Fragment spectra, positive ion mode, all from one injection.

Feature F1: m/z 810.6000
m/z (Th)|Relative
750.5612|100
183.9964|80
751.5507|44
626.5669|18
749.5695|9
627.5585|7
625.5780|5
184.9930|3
Best ion formula, uncertain: C46H85NO8P+. It comes off at 43.2 min.

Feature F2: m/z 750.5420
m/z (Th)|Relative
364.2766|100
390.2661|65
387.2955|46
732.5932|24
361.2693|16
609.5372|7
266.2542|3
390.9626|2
Composition C43H77NO7P+; not identified further. A better scan would help confirm this. It comes off at 43.2 min.

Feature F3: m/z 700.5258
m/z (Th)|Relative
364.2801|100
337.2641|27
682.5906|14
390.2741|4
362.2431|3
Composition C39H75NO7P+; not identified further. A better scan would help confirm this. It comes off at 43.5 min.

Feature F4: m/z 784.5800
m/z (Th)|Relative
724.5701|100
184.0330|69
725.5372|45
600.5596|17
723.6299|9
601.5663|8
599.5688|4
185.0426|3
Best ion formula, uncertain: C44H83NO8P+. A better scan would help confirm this. It comes off at 44.0 min.

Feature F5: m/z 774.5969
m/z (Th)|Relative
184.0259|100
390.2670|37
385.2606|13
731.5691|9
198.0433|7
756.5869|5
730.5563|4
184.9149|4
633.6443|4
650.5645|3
Best ion formula, uncertain: C43H85NO8P+. A better scan would help confirm this. Much of the strong signal is not assigned to this ion. It comes off at 44.1 min.

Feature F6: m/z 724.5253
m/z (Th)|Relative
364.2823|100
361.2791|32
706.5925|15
Best ion formula, uncertain: C41H75NO7P+. A better scan would help confirm this. It comes off at 44.2 min.

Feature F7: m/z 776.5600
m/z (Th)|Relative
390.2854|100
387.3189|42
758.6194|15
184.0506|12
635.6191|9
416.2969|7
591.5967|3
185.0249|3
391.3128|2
Composition C45H79NO7P+; not identified further. A better scan would help confirm this. It comes off at 44.2 min.

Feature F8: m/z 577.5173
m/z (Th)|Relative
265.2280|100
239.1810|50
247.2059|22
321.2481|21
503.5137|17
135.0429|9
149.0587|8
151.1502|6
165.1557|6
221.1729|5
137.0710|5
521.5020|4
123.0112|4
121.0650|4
Composition C37H69O4+; not identified further. A better scan would help confirm this. It comes off at 44.5 min.

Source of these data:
Species: Homo sapiens
MS platform: LTQ Orbitrap Velos
Study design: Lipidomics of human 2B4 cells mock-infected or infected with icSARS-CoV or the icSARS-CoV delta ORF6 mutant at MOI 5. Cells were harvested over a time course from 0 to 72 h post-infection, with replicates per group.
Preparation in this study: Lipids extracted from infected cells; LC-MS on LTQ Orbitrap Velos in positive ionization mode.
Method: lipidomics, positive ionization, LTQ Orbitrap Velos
Treatment: mock infection
Time: 48 h post-infection
Material: cells
Strain: 2B4
Dose: MOI 5
Title: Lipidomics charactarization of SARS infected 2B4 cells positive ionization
